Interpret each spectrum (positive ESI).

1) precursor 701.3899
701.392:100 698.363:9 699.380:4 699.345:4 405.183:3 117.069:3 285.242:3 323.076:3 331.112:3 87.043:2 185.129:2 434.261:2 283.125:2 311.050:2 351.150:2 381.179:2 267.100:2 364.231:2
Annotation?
Tentative composition C30H62NaO16+. This ion alone may not settle the call. Retention 3.0 min.

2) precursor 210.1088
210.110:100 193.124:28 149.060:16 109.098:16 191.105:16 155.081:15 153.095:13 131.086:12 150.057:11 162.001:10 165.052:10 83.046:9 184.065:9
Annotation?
Ion formula C9H17NNaO3+; adduct and structure open. This ion alone may not settle the call. Retention 2.5 min.

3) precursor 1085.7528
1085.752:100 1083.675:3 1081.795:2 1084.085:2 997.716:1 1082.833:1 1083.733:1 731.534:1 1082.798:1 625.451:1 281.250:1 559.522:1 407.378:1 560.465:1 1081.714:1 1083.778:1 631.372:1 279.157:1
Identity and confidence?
Unassigned. Retention 8.3 min.

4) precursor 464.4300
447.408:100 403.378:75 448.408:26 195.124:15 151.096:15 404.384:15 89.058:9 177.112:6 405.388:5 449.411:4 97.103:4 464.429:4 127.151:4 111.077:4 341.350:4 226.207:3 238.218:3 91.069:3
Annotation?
Tentative composition C26H58NO5+. This ion alone may not settle the call. Retention 8.6 min.

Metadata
Organism: Homo sapiens
Mass spectrometer: maXis
Preparation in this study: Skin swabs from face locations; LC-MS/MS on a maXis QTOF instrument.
Time: day 14, 24 hours after use
Treatment: Colgate facial cleanser
Material: facial skin swab
Dataset: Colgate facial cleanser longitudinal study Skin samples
Keywords: Facial cleanser, skin, temporal
